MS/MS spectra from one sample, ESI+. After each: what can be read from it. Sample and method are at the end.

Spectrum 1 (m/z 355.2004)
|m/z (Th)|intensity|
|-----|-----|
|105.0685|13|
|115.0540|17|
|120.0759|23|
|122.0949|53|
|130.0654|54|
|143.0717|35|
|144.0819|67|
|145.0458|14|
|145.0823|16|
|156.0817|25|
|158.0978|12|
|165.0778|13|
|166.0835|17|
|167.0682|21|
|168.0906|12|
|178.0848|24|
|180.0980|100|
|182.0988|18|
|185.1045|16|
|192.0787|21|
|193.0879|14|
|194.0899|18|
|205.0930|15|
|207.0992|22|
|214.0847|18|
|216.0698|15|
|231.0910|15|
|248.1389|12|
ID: By mass alone: 115.0540 C9H7+. tR 14.2 min.

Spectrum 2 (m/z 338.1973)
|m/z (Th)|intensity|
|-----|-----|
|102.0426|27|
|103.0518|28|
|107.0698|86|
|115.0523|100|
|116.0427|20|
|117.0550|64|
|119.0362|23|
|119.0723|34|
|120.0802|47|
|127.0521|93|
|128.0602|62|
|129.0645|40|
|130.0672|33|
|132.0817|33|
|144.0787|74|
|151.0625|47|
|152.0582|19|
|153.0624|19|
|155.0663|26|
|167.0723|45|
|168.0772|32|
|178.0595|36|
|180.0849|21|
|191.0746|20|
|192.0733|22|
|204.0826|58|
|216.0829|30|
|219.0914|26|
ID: By mass alone: 120.0802 C8H10N+, 107.0698 C4H11O3+. Often a marker: 120.0802 (phenylalanine immonium); isomers are possible. tR 14.3 min.

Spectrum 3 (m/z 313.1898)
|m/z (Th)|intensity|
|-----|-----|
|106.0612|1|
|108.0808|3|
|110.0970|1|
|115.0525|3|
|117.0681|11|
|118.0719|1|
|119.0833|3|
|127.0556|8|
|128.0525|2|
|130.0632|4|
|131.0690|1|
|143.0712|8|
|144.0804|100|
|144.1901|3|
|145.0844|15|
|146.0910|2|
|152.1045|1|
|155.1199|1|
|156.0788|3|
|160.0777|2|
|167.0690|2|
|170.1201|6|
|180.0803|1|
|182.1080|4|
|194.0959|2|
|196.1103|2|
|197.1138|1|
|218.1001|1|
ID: Ion formula probably C19H25N2O2+. This scan alone may not settle the call. Estimated probability 0.76. tR 14.2 min.
Annotated peaks: 144.0804 = C10H10N+

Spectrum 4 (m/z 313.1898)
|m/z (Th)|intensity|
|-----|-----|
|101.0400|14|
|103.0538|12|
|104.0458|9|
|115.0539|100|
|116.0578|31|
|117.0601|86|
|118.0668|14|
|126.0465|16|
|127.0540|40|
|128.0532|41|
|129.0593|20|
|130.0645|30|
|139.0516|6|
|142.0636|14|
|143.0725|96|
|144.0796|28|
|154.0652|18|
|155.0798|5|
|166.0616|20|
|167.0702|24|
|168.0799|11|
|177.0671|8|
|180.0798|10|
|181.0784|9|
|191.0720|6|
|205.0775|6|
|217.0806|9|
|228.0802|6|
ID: Ion formula probably C19H25N2O2+. This scan alone may not settle the call. Estimated probability 0.74. tR 14.1 min.
Annotated peaks: 103.0538 = C8H7+; 115.0539 = C9H7+; 126.0465 = C10H6+•; 127.0540 = C10H7+; 130.0645 = C9H8N+; 143.0725 = C10H9N+•; 144.0796 = C10H10N+; 154.0652 = C11H8N+; 168.0799 = C12H10N+; 180.0798 = C13H10N+

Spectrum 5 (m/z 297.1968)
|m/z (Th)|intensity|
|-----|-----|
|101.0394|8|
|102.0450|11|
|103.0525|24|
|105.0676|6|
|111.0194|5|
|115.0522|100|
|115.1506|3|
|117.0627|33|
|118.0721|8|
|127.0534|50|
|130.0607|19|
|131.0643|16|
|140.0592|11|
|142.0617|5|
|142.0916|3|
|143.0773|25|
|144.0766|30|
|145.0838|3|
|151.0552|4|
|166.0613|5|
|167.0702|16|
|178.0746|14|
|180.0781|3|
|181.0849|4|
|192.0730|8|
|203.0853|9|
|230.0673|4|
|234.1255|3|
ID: Likely formula C19H24N2O ([M+H]+, ion C19H25N2O+). Some main peaks are unassigned, so the spectrum may be mixed. tR 14.2 min.

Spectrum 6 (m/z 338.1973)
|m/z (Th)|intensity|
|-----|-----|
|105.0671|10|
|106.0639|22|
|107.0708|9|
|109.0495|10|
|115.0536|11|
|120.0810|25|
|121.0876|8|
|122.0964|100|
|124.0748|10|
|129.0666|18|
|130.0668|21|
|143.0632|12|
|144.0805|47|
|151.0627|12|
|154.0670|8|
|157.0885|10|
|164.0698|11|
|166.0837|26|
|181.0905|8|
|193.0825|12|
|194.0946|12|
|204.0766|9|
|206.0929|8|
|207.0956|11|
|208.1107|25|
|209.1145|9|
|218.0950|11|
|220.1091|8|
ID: By mass alone: 144.0805 C10H10N+, 124.0748 C7H10NO+, 122.0964 C8H12N+, 115.0536 C9H7+, 109.0495 C3H9O4+. Candidate ion formulas, none certain: C18H28NO5+, score 0.13. tR 14.3 min.

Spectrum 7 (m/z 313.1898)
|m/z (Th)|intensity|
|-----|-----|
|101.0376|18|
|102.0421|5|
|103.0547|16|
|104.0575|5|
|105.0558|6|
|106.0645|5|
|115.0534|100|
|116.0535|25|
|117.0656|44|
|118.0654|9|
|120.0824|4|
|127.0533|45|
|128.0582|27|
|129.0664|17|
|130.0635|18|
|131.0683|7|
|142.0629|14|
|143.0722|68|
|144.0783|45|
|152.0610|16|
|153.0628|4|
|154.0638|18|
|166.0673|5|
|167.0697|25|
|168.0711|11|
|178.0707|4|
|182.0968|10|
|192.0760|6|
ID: Ion formula probably C19H25N2O2+. This scan alone may not settle the call. Estimated probability 0.75. tR 14.2 min.
Annotated peaks: 101.0376 = C8H5+; 103.0547 = C8H7+; 106.0645 = C7H8N+; 115.0534 = C9H7+; 117.0656 = C4H9N2O2+; 118.0654 = C8H8N+; 127.0533 = C10H7+; 143.0722 = C10H9N+•; 152.0610 = C12H8+•; 154.0638 = C11H8N+

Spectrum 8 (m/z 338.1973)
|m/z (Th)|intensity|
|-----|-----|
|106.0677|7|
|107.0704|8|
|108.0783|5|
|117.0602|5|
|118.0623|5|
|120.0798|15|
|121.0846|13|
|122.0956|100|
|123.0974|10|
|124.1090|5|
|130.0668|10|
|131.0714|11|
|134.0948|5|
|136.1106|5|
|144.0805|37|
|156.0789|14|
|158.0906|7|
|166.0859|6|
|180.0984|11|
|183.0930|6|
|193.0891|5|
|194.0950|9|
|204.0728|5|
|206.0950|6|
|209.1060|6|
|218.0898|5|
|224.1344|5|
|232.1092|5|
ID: By mass alone: 166.0859 C9H12NO2+, 144.0805 C10H10N+, 122.0956 C8H12N+, 120.0798 C8H10N+, 107.0704 C4H11O3+. Often a marker: 120.0798 (phenylalanine immonium); isomers are possible. Candidate ion formulas, none certain: C18H28NO5+, score 0.19. tR 14.2 min.

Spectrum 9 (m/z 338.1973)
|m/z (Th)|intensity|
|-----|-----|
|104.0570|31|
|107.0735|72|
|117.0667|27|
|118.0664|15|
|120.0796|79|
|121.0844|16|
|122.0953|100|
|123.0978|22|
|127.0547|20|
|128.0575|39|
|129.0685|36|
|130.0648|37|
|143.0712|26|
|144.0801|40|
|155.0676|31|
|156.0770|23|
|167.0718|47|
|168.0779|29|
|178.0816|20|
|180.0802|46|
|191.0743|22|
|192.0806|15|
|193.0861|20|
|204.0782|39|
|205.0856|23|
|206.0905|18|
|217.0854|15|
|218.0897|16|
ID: By mass alone: 144.0801 C10H10N+, 130.0648 C9H8N+. Often a marker: 130.0648 (indole methylene); isomers are possible. tR 14.2 min.

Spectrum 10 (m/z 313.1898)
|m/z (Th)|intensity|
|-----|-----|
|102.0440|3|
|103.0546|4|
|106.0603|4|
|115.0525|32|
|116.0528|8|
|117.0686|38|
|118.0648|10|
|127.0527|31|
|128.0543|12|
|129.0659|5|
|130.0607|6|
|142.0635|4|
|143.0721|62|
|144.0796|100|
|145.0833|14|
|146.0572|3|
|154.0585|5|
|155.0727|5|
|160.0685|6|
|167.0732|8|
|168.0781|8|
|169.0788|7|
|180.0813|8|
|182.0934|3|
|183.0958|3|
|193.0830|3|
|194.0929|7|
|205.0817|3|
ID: Ion formula probably C19H25N2O2+. Estimated probability 0.77. tR 14.1 min.
Annotated peaks: 117.0686 = C9H9+; 118.0648 = C8H8N+; 129.0659 = C5H9N2O2+; 143.0721 = C10H9N+•; 144.0796 = C10H10N+

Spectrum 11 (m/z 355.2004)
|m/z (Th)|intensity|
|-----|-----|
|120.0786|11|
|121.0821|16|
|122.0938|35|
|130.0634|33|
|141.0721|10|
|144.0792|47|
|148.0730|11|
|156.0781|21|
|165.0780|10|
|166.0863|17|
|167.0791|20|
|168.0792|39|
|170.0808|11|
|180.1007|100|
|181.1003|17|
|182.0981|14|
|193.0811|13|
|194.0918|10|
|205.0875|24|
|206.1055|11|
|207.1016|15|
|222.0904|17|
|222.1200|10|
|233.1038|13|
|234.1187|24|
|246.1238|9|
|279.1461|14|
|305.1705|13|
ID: By mass alone: 170.0808 C8H12NO3+. tR 14.3 min.

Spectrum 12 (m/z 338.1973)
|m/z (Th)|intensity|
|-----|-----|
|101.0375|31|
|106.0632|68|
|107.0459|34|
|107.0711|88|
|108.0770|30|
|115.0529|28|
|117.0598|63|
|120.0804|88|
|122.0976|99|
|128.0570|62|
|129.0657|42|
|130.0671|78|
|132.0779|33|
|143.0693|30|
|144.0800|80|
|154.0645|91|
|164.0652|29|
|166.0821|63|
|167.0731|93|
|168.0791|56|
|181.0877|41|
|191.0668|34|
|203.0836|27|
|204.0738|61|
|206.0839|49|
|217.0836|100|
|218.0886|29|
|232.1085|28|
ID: By mass alone: 144.0800 C10H10N+, 129.0657 C5H9N2O2+, 120.0804 C8H10N+. Often a marker: 120.0804 (phenylalanine immonium); isomers are possible. tR 14.3 min.

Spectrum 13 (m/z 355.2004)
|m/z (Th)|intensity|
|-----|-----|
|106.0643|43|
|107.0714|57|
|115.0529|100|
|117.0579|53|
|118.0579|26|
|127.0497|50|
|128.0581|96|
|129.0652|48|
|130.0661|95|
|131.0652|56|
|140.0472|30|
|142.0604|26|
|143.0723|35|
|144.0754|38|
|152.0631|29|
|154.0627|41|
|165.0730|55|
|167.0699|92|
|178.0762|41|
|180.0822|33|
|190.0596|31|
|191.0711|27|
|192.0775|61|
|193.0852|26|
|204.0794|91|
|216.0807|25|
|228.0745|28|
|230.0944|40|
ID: By mass alone: 167.0699 C9H11O3+, 142.0604 C5H8N3O2+, 129.0652 C5H9N2O2+, 127.0497 C5H7N2O2+, 106.0643 C7H8N+. tR 14.4 min.

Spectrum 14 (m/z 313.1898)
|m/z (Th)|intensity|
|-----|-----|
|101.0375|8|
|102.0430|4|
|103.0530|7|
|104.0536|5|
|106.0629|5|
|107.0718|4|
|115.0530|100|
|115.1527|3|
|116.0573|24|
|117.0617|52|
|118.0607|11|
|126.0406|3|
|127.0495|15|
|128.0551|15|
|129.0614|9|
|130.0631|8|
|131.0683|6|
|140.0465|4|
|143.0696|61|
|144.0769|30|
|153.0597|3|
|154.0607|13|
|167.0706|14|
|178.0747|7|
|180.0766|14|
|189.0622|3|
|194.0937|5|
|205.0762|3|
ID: Ion formula probably C19H25N2O2+. This scan alone may not settle the call. Some main peaks are unassigned, so the spectrum may be mixed. tR 14.3 min.

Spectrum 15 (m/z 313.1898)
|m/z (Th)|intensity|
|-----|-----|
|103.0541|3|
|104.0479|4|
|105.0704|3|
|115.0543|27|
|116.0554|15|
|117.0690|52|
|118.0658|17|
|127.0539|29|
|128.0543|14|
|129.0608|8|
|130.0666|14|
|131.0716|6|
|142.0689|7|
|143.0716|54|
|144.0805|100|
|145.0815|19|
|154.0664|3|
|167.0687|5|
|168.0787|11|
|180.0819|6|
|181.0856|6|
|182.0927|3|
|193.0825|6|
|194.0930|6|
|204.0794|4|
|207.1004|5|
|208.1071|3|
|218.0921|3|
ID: Ion formula probably C19H25N2O2+. Estimated probability 0.77. tR 14.2 min.
Annotated peaks: 115.0543 = C9H7+; 117.0690 = C9H9+; 127.0539 = C10H7+; 143.0716 = C10H9N+•; 144.0805 = C10H10N+

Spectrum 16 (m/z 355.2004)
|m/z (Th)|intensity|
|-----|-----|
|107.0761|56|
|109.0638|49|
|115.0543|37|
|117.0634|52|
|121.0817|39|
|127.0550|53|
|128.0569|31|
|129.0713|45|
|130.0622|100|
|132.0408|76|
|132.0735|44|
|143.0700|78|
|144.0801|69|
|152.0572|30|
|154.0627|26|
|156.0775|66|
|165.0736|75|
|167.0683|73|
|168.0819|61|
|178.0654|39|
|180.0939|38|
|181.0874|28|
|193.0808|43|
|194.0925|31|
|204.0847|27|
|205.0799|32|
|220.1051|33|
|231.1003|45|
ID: By mass alone: 144.0801 C10H10N+, 143.0700 C7H11O3+, 115.0543 C9H7+. tR 14.2 min.

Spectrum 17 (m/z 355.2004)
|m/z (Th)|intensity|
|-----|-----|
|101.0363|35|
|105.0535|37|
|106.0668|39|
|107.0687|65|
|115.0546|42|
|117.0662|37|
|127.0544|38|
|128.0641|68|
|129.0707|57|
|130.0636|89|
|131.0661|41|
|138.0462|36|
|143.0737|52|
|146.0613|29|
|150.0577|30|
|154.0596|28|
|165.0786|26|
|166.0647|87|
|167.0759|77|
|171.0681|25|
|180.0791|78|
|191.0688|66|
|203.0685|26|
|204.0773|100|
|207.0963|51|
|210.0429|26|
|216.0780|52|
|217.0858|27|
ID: No confident match or formula. tR 14.2 min.

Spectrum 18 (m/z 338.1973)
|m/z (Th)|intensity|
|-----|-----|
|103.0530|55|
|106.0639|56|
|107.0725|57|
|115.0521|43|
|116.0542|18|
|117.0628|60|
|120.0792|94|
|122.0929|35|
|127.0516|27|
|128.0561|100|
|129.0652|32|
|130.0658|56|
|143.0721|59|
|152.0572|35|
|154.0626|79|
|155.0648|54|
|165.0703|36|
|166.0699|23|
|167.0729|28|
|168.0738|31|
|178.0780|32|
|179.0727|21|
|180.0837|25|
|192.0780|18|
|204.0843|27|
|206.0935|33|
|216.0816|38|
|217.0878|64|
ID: By mass alone: 129.0652 C5H9N2O2+. tR 14.2 min.

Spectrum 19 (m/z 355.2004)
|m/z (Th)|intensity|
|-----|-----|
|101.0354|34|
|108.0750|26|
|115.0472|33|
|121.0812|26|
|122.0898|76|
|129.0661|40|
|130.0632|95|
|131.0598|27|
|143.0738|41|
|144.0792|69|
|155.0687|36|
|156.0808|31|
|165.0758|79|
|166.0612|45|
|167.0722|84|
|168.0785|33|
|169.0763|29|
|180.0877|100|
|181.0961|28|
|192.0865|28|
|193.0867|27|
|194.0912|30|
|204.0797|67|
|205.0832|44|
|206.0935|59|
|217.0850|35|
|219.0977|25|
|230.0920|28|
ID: By mass alone: 156.0808 C11H10N+, 131.0598 C8H7N2+. tR 14.3 min.

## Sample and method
Source: Mostuea brunonis
Mass spectrometer: Agilent 6530 QTOF
Study design: Alkaloid extract of Mostuea brunonis stems was profiled by LC-MS to characterize its alkaloids, including sarpagane-type.
Preparation in this study: Stem alkaloid extract analysed on an Agilent 6530 QTOF.
Method: Agilent 6530 QTOF
Material: stem
Extract: alkaloid extract
Data set: Mostuea brunonis stem alkaloid extract
Tags: Alkaloid, sarpagane, Gelsemiaceae
Accession: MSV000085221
